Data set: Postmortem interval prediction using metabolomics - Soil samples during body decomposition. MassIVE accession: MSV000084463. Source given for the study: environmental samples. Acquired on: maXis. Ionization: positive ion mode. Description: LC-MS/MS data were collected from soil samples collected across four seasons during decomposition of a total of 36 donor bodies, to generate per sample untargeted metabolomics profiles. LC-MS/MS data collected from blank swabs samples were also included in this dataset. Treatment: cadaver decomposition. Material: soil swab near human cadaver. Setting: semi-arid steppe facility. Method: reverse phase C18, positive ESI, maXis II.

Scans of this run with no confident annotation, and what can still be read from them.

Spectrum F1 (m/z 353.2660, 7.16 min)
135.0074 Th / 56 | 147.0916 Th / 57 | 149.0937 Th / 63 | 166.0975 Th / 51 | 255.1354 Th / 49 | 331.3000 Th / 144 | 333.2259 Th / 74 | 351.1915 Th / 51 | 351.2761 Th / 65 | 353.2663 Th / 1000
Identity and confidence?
Tentative composition C19H38NaO4+. Another ion of the same compound would help confirm this.

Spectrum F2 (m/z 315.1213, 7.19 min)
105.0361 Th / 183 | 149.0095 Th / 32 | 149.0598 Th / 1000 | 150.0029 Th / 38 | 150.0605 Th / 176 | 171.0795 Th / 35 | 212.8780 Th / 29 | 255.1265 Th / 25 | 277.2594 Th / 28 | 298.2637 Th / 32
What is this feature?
[M+H]+ of C18H18O5, probably Diethylene glycol dibenzoate, O=C(OCCOCCOC(=O)c1ccccc1)c1ccccc1. This scan alone may not settle the call.
Peak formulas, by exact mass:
- 149.0598 = C9H9O2+ (*CCOC(=O)c1ccccc1)
Candidates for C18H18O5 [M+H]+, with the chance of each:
- 0.86 Diethylene glycol dibenzoate, O=C(OCCOCCOC(=O)c1ccccc1)c1ccccc1
- 0.14 other

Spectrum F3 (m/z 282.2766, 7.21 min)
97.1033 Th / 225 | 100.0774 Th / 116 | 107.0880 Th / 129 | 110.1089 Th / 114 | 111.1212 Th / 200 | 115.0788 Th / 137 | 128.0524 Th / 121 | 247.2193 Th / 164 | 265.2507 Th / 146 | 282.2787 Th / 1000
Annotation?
The ion is C18H36NO+. This scan alone may not settle the call. Much of the strong signal is not assigned to this ion.

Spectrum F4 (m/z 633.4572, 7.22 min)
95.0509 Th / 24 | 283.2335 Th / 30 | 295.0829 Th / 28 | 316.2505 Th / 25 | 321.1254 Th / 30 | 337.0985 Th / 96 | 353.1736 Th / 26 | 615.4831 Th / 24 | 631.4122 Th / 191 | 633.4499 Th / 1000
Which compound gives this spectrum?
Low-mass fragments fit 95.0509 C6H7O+.

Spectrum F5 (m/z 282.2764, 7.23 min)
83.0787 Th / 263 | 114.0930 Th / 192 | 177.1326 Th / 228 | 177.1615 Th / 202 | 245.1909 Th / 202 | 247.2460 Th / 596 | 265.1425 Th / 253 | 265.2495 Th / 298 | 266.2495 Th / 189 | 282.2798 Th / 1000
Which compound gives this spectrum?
The ion is C18H36NO+. This scan alone may not settle the call. Much of the strong signal is not assigned to this ion.

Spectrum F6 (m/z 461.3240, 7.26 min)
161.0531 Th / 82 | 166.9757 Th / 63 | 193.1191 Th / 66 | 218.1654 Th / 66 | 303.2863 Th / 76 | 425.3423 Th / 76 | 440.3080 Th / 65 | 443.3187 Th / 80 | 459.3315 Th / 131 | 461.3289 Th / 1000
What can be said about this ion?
Tentative composition C28H45O5+.

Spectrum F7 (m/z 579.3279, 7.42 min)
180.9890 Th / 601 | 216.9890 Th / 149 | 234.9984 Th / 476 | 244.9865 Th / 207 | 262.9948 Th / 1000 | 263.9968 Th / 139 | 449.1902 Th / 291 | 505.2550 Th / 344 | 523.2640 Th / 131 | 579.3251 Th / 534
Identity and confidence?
Tentative composition C28H52O10P+.
Peak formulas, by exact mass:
- 180.9890 = C4H6O6P+
- 216.9890 = C7H6O6P+
- 234.9984 = C7H8O7P+
- 244.9865 = C8H6O7P+
- 449.1902 = C20H34O9P+
- 505.2550 = C24H42O9P+
- 523.2640 = C24H44O10P+
- 579.3251 = C28H52O10P+ precursor

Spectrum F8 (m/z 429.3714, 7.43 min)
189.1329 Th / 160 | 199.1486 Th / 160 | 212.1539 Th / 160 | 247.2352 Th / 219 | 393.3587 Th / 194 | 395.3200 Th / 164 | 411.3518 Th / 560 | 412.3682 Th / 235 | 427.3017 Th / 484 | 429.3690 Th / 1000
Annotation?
Tentative composition C29H49O2+. This scan alone may not settle the call. Much of the strong signal is not assigned to this ion.
